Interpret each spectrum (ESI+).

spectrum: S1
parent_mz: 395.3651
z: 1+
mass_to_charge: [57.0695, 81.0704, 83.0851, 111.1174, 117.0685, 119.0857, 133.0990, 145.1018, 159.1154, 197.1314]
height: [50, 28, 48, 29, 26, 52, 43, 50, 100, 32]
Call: Ion formula probably C29H47+. It comes off at 1131 s.

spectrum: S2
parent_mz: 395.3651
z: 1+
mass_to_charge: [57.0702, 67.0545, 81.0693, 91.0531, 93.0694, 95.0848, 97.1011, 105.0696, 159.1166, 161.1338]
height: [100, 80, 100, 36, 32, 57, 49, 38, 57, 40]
assignment: ["C4H9+", "C5H7+", "C6H9+", null, "C7H9+", "C7H11+", "C7H13+", "C8H9+", "C12H15+", null]
Call: Ion formula probably C29H47+. Likely class: Steroids and steroid derivatives. Estimated probability 0.86. It comes off at 1122 s.

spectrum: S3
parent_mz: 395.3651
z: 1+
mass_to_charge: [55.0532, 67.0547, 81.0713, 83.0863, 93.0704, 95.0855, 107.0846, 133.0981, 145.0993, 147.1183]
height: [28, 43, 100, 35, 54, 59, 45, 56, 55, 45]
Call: Ion formula C29H47+; adduct and structure open. This scan alone may not settle the call. It comes off at 1133 s.

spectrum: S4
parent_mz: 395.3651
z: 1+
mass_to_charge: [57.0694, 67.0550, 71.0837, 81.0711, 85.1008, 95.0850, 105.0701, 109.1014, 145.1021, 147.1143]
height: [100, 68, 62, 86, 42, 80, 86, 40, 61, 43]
assignment: ["C4H9+", "C5H7+", null, null, "C6H13+", "C7H11+", "C8H9+", "C8H13+", "C11H13+", null]
Call: Likely formula C29H50O2 ([M+H-2H2O]+, ion C29H47+). Likely class: Steroids and steroid derivatives. Estimated probability 0.82. It comes off at 1127 s.

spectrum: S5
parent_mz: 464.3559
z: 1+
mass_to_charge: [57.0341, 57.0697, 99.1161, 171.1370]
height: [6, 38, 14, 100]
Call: Ion formula C24H50NO7+; adduct and structure open. This scan alone may not settle the call. It comes off at 1134 s.

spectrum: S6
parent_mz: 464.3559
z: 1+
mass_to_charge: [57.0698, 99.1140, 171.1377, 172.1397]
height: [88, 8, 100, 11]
assignment: ["C4H9+", null, "C10H19O2+", null]
Call: [M+NH4]+ of C24H46O7; probably Tetraethylene glycol di(2-ethylhexanoate), CCCCC(CC)C(=O)OCCOCCOCCOCCOC(=O)C(CC)CCCC or a near isomer. Estimated probability 0.86. It comes off at 1130 s.
Candidates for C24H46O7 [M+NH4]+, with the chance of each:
  Tetraethylene glycol di(2-ethylhexanoate), CCCCC(CC)C(=O)OCCOCCOCCOCCOC(=O)C(CC)CCCC (0.37)
  something else (0.63)

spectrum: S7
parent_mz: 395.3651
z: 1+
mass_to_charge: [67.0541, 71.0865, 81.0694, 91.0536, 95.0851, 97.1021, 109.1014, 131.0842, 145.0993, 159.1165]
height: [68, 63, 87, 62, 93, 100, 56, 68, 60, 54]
assignment: ["C5H7+", "C5H11+", "C6H9+", "C7H7+", "C7H11+", "C7H13+", "C8H13+", null, null, "C12H15+"]
Call: Ion formula probably C29H47+. Estimated probability 0.84. It comes off at 1129 s.

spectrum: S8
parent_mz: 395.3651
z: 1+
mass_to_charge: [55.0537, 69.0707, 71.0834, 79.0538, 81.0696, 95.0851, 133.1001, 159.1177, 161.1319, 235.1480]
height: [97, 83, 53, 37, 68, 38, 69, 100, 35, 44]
assignment: ["C4H7+", "C5H9+", null, "C6H7+", "C6H9+", "C7H11+", null, "C12H15+", "C12H17+", null]
Call: Ion formula probably C29H47+. Estimated probability 0.86. It comes off at 1111 s.

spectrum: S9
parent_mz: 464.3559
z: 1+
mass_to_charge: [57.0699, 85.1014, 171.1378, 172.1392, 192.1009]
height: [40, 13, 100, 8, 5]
assignment: ["C4H9+ (piece *CCCC)", "C6H13+", "C10H19O2+ (piece *CCOC(=O)C(CC)CCCC)", null, null]
Call: Likely Tetraethylene glycol di(2-ethylhexanoate), CCCCC(CC)C(=O)OCCOCCOCCOCCOC(=O)C(CC)CCCC (C24H46O7, [M+NH4]+). Estimated probability 0.90. It comes off at 1117 s.
Candidates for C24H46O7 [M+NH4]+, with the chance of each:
  Tetraethylene glycol di(2-ethylhexanoate), CCCCC(CC)C(=O)OCCOCCOCCOCCOC(=O)C(CC)CCCC (0.90)
  something else (0.10)

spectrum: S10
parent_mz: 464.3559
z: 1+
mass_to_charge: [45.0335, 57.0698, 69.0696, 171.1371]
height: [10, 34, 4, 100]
assignment: ["C2H5O+", "C4H9+ (piece *CCCC)", "C5H9+", "C10H19O2+ (piece *CCOC(=O)C(CC)CCCC)"]
Call: Likely Tetraethylene glycol di(2-ethylhexanoate), CCCCC(CC)C(=O)OCCOCCOCCOCCOC(=O)C(CC)CCCC (C24H46O7, [M+NH4]+). Likely class: Fatty Acyls. This scan alone may not settle the call. Estimated probability 0.85. It comes off at 1119 s.
Candidates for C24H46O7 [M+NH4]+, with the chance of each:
  Tetraethylene glycol di(2-ethylhexanoate), CCCCC(CC)C(=O)OCCOCCOCCOCCOC(=O)C(CC)CCCC (0.85)
  something else (0.15)

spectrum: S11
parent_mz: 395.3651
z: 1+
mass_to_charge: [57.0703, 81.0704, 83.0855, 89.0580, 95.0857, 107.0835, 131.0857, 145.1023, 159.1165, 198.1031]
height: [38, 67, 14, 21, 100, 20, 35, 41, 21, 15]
assignment: ["C4H9+", "C6H9+", "C6H11+", null, "C7H11+", null, "C10H11+", null, "C12H15+", null]
Call: Ion formula probably C29H47+. Estimated probability 0.80. It comes off at 1127 s.

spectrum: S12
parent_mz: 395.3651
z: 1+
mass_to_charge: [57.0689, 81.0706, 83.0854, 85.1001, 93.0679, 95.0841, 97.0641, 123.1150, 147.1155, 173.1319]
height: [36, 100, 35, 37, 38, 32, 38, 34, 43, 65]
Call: Ion formula C29H47+; adduct and structure open. It comes off at 1119 s.

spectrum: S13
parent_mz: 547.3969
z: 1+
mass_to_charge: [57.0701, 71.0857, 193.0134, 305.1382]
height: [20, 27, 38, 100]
assignment: ["C4H9+", "C5H11+", "C9H5O5+", "C17H21O5+"]
Call: Likely formula C33H54O6 ([M+H]+, ion C33H55O6+). Likely class: Benzene and substituted derivatives. Estimated probability 0.98. It comes off at 1110 s.
Candidates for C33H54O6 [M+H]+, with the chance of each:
  Tris(2-ethylhexyl)trimellitate, CCCCC(CC)COC(=O)c1ccc(C(=O)OCC(CC)CCCC)c(C(=O)OCC(CC)CCCC)c1 (0.30)
  tris(6-methylheptyl) benzene-1,2,4-tricarboxylate, CC(C)CCCCCOC(=O)c1ccc(C(=O)OCCCCCC(C)C)c(C(=O)OCCCCCC(C)C)c1 (0.12)
  trioctyl benzene-1,2,4-tricarboxylate, CCCCCCCCOC(=O)c1ccc(C(=O)OCCCCCCCC)c(C(=O)OCCCCCCCC)c1 (0.11)
  tris(2-ethylhexyl) benzene-1,2,3-tricarboxylate, CCCCC(CC)COC(=O)c1cccc(C(=O)OCC(CC)CCCC)c1C(=O)OCC(CC)CCCC (0.04)
  tris(6-methylheptyl) benzene-1,2,3-tricarboxylate, CC(C)CCCCCOC(=O)c1cccc(C(=O)OCCCCCC(C)C)c1C(=O)OCCCCCC(C)C (0.04)
  something else (0.39)

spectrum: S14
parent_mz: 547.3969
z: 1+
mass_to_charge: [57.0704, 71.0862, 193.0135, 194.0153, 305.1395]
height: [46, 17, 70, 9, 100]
assignment: ["C4H9+", "C5H11+", "C9H5O5+", null, "C17H21O5+"]
Call: Likely formula C33H54O6 ([M+H]+, ion C33H55O6+). Estimated probability 0.99. It comes off at 1111 s.
Candidates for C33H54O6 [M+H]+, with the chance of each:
  Tris(2-ethylhexyl)trimellitate, CCCCC(CC)COC(=O)c1ccc(C(=O)OCC(CC)CCCC)c(C(=O)OCC(CC)CCCC)c1 (0.30)
  tris(6-methylheptyl) benzene-1,2,4-tricarboxylate, CC(C)CCCCCOC(=O)c1ccc(C(=O)OCCCCCC(C)C)c(C(=O)OCCCCCC(C)C)c1 (0.12)
  trioctyl benzene-1,2,4-tricarboxylate, CCCCCCCCOC(=O)c1ccc(C(=O)OCCCCCCCC)c(C(=O)OCCCCCCCC)c1 (0.11)
  tris(2-ethylhexyl) benzene-1,2,3-tricarboxylate, CCCCC(CC)COC(=O)c1cccc(C(=O)OCC(CC)CCCC)c1C(=O)OCC(CC)CCCC (0.04)
  tris(6-methylheptyl) benzene-1,2,3-tricarboxylate, CC(C)CCCCCOC(=O)c1cccc(C(=O)OCCCCCC(C)C)c1C(=O)OCCCCCC(C)C (0.04)
  something else (0.39)

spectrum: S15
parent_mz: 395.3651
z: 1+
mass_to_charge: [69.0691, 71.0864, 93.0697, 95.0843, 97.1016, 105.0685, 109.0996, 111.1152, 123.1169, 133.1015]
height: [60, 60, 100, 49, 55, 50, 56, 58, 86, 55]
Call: Ion formula C29H47+; adduct and structure open. It comes off at 1134 s.

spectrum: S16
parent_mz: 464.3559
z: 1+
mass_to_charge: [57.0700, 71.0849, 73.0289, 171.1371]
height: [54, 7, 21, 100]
assignment: ["C4H9+ (piece *CCCC)", "C5H11+", "C3H5O2+", "C10H19O2+ (piece *CCOC(=O)C(CC)CCCC)"]
Call: Likely Tetraethylene glycol di(2-ethylhexanoate), CCCCC(CC)C(=O)OCCOCCOCCOCCOC(=O)C(CC)CCCC (C24H46O7, [M+NH4]+). This scan alone may not settle the call. Estimated probability 0.70. It comes off at 1123 s.
Candidates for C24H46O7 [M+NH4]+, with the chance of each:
  Tetraethylene glycol di(2-ethylhexanoate), CCCCC(CC)C(=O)OCCOCCOCCOCCOC(=O)C(CC)CCCC (0.70)
  something else (0.30)

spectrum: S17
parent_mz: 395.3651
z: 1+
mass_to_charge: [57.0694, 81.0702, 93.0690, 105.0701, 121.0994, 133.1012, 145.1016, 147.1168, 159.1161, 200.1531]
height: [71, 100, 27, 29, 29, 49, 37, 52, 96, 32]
assignment: ["C4H9+", "C6H9+", "C7H9+", "C8H9+", null, "C10H13+", "C11H13+", "C11H15+", "C12H15+", null]
Call: Likely formula C29H50O2 ([M+H-2H2O]+, ion C29H47+). Likely class: Steroids and steroid derivatives. Estimated probability 0.81. It comes off at 1125 s.

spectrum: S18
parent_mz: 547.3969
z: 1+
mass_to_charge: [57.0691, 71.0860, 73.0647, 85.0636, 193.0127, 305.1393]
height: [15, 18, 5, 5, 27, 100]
assignment: ["C4H9+", "C5H11+", "C4H9O+", null, "C9H5O5+", "C17H21O5+"]
Call: Likely formula C33H54O6 ([M+H]+, ion C33H55O6+). Likely class: Benzene and substituted derivatives. Estimated probability 0.98. It comes off at 1112 s.
Candidates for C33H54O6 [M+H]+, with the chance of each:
  Tris(2-ethylhexyl)trimellitate, CCCCC(CC)COC(=O)c1ccc(C(=O)OCC(CC)CCCC)c(C(=O)OCC(CC)CCCC)c1 (0.30)
  tris(6-methylheptyl) benzene-1,2,4-tricarboxylate, CC(C)CCCCCOC(=O)c1ccc(C(=O)OCCCCCC(C)C)c(C(=O)OCCCCCC(C)C)c1 (0.12)
  trioctyl benzene-1,2,4-tricarboxylate, CCCCCCCCOC(=O)c1ccc(C(=O)OCCCCCCCC)c(C(=O)OCCCCCCCC)c1 (0.11)
  tris(2-ethylhexyl) benzene-1,2,3-tricarboxylate, CCCCC(CC)COC(=O)c1cccc(C(=O)OCC(CC)CCCC)c1C(=O)OCC(CC)CCCC (0.04)
  tris(6-methylheptyl) benzene-1,2,3-tricarboxylate, CC(C)CCCCCOC(=O)c1cccc(C(=O)OCCCCCC(C)C)c1C(=O)OCCCCCC(C)C (0.04)
  something else (0.39)

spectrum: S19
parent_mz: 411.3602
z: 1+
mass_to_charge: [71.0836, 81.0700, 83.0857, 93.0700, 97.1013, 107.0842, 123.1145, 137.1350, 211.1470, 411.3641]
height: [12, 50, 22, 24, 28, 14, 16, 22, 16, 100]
assignment: [null, "C6H9+", "C6H11+", "C7H9+", "C7H13+", null, null, null, null, "precursor"]
Call: Ion formula probably C29H47O+. Estimated probability 0.80. It comes off at 1109 s.
Candidates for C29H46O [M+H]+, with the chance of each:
  4alpha-methyl-5alpha-ergosta-8,14,24(28)-trien-3beta-ol, C=C(CCC(C)C1CC=C2C3=C(CCC21C)C1(C)CCC(O)C(C)C1CC3)C(C)C (0.10)
  C#CC(O)CCC(C)=CCCC(C)=CCCC=C(C)CCC=C(C)CCC=C(C)C (0.04)
  something else (0.86)

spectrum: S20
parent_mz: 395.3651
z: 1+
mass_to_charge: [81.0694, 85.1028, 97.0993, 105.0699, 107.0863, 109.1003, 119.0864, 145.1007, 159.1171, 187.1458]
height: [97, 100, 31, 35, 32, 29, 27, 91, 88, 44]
assignment: ["C6H9+", null, null, "C8H9+", "C8H11+", "C8H13+", "C9H11+", "C11H13+", "C12H15+", null]
Call: Ion formula C29H47+; adduct and structure open. Estimated probability 0.91. It comes off at 1130 s.

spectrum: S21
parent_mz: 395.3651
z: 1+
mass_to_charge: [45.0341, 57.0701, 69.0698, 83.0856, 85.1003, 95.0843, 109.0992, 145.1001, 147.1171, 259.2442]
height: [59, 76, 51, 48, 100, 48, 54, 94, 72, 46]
assignment: [null, "C4H9+", "C5H9+", "C6H11+", "C6H13+", null, null, null, "C11H15+", null]
Call: Ion formula C29H47+; adduct and structure open. This scan alone may not settle the call. Estimated probability 0.93. It comes off at 1136 s.

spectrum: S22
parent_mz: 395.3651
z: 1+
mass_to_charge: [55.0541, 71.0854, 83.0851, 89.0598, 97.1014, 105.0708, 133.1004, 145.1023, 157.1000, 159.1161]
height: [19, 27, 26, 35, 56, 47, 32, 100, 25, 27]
assignment: ["C4H7+", "C5H11+", "C6H11+", null, "C7H13+", "C8H9+", "C10H13+", null, null, "C12H15+"]
Call: Ion formula probably C29H47+. Estimated probability 0.83. It comes off at 1130 s.

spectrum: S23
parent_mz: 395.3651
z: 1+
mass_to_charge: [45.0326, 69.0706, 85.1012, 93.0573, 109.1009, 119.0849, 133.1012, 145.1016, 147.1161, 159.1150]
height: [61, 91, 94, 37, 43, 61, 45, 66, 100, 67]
assignment: [null, "C5H9+", "C6H13+", null, "C8H13+", "C9H11+", "C10H13+", "C11H13+", "C11H15+", null]
Call: Ion formula probably C29H47+. Estimated probability 0.54. It comes off at 1126 s.

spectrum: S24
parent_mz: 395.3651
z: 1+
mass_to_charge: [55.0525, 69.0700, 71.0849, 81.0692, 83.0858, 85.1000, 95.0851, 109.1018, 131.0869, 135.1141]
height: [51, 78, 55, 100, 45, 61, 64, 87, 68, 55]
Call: Ion formula C29H47+; adduct and structure open. It comes off at 1116 s.

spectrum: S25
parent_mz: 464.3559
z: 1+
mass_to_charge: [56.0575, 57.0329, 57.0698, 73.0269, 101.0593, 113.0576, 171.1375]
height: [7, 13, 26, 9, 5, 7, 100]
assignment: [null, "C3H5O+", "C4H9+ (piece *CCCC)", null, "C5H9O2+", null, "C10H19O2+ (piece *CCOC(=O)C(CC)CCCC)"]
Call: Likely Tetraethylene glycol di(2-ethylhexanoate), CCCCC(CC)C(=O)OCCOCCOCCOCCOC(=O)C(CC)CCCC (C24H46O7, [M+NH4]+). Likely class: Fatty Acyls. Estimated probability 0.89. It comes off at 1131 s.
Candidates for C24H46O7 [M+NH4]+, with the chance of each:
  Tetraethylene glycol di(2-ethylhexanoate), CCCCC(CC)C(=O)OCCOCCOCCOCCOC(=O)C(CC)CCCC (0.89)
  something else (0.11)

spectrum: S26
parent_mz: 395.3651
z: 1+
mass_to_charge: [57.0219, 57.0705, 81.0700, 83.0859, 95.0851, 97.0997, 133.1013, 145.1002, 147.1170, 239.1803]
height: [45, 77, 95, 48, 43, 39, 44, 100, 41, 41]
assignment: [null, "C4H9+", "C6H9+", "C6H11+", "C7H11+", null, "C10H13+", null, "C11H15+", "C18H23+ loss of C11H24"]
Call: Likely formula C29H50O2 ([M+H-2H2O]+, ion C29H47+). Likely class: Steroids and steroid derivatives. Estimated probability 0.79. It comes off at 1128 s.

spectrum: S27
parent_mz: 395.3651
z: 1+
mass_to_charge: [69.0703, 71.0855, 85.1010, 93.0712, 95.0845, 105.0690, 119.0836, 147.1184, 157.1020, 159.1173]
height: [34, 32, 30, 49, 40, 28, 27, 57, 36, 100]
assignment: ["C5H9+", "C5H11+", "C6H13+", null, null, "C8H9+", null, null, "C12H13+", "C12H15+"]
Call: Ion formula probably C29H47+. Estimated probability 0.75. It comes off at 1124 s.

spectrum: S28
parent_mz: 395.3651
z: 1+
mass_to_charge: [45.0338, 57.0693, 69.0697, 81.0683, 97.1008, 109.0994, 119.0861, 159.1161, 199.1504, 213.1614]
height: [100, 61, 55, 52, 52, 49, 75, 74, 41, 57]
assignment: [null, "C4H9+", "C5H9+", null, "C7H13+", null, "C9H11+", "C12H15+", null, null]
Call: Ion formula probably C29H47+. Estimated probability 0.66. It comes off at 1135 s.

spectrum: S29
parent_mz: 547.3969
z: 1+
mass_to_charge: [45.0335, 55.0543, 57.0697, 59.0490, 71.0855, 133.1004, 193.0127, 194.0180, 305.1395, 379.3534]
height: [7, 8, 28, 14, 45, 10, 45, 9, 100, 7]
assignment: ["C2H5O+", "C4H7+", "C4H9+", "C3H7O+", "C5H11+", "C10H13+", "C9H5O5+", null, "C17H21O5+", null]
Call: Likely formula C33H54O6 ([M+H]+, ion C33H55O6+). Estimated probability 0.95. It comes off at 1112 s.
Candidates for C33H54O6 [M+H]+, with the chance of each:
  Tris(2-ethylhexyl)trimellitate, CCCCC(CC)COC(=O)c1ccc(C(=O)OCC(CC)CCCC)c(C(=O)OCC(CC)CCCC)c1 (0.30)
  tris(6-methylheptyl) benzene-1,2,4-tricarboxylate, CC(C)CCCCCOC(=O)c1ccc(C(=O)OCCCCCC(C)C)c(C(=O)OCCCCCC(C)C)c1 (0.12)
  trioctyl benzene-1,2,4-tricarboxylate, CCCCCCCCOC(=O)c1ccc(C(=O)OCCCCCCCC)c(C(=O)OCCCCCCCC)c1 (0.11)
  tris(2-ethylhexyl) benzene-1,2,3-tricarboxylate, CCCCC(CC)COC(=O)c1cccc(C(=O)OCC(CC)CCCC)c1C(=O)OCC(CC)CCCC (0.04)
  tris(6-methylheptyl) benzene-1,2,3-tricarboxylate, CC(C)CCCCCOC(=O)c1cccc(C(=O)OCCCCCC(C)C)c1C(=O)OCCCCCC(C)C (0.04)
  something else (0.39)

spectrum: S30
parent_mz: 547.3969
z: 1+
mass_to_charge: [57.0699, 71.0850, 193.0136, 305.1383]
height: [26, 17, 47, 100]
assignment: ["C4H9+", "C5H11+", "C9H5O5+", "C17H21O5+"]
Call: Likely formula C33H54O6 ([M+H]+, ion C33H55O6+). Estimated probability 1.00. It comes off at 1109 s.
Candidates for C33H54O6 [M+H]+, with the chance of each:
  Tris(2-ethylhexyl)trimellitate, CCCCC(CC)COC(=O)c1ccc(C(=O)OCC(CC)CCCC)c(C(=O)OCC(CC)CCCC)c1 (0.30)
  tris(6-methylheptyl) benzene-1,2,4-tricarboxylate, CC(C)CCCCCOC(=O)c1ccc(C(=O)OCCCCCC(C)C)c(C(=O)OCCCCCC(C)C)c1 (0.12)
  trioctyl benzene-1,2,4-tricarboxylate, CCCCCCCCOC(=O)c1ccc(C(=O)OCCCCCCCC)c(C(=O)OCCCCCCCC)c1 (0.11)
  tris(2-ethylhexyl) benzene-1,2,3-tricarboxylate, CCCCC(CC)COC(=O)c1cccc(C(=O)OCC(CC)CCCC)c1C(=O)OCC(CC)CCCC (0.04)
  tris(6-methylheptyl) benzene-1,2,3-tricarboxylate, CC(C)CCCCCOC(=O)c1cccc(C(=O)OCCCCCC(C)C)c1C(=O)OCCCCCC(C)C (0.04)
  something else (0.39)

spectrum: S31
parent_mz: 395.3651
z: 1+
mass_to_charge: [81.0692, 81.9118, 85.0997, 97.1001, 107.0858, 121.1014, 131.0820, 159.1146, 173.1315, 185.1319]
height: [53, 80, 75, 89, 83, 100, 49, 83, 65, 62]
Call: Ion formula C29H47+; adduct and structure open. It comes off at 1125 s.

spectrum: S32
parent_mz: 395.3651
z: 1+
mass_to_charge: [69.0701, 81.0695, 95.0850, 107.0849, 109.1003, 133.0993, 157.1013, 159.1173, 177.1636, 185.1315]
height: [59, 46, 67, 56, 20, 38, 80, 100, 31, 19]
assignment: ["C5H9+", "C6H9+", "C7H11+", "C8H11+", "C8H13+", null, "C12H13+", "C12H15+", "C13H21+", null]
Call: Ion formula probably C29H47+. Estimated probability 0.57. It comes off at 1132 s.

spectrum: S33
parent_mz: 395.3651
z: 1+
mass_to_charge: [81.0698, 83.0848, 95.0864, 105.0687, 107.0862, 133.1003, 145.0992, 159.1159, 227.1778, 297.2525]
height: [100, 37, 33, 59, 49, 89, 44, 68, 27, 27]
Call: Ion formula C29H47+; adduct and structure open. This scan alone may not settle the call. It comes off at 1123 s.

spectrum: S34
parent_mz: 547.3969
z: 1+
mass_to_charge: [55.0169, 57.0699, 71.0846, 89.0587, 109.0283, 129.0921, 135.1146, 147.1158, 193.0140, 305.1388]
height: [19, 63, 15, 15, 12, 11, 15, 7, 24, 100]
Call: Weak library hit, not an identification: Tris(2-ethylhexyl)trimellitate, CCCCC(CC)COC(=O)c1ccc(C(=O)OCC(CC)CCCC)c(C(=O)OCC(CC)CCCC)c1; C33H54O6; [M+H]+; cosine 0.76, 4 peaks. Small ions: 109.0283 C6H5O2+, 57.0699 C4H9+. It comes off at 1113 s.

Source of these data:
Organism or sample type: Sandwithia guyanensis
Acquired on: 6520 Quadrupole Time-of-Flight LC/MS
Preparation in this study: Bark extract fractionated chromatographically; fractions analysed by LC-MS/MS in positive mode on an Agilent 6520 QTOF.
Sample: fraction: F5; material: bark
Data set: Sandwithia guyanensis extract and fractions
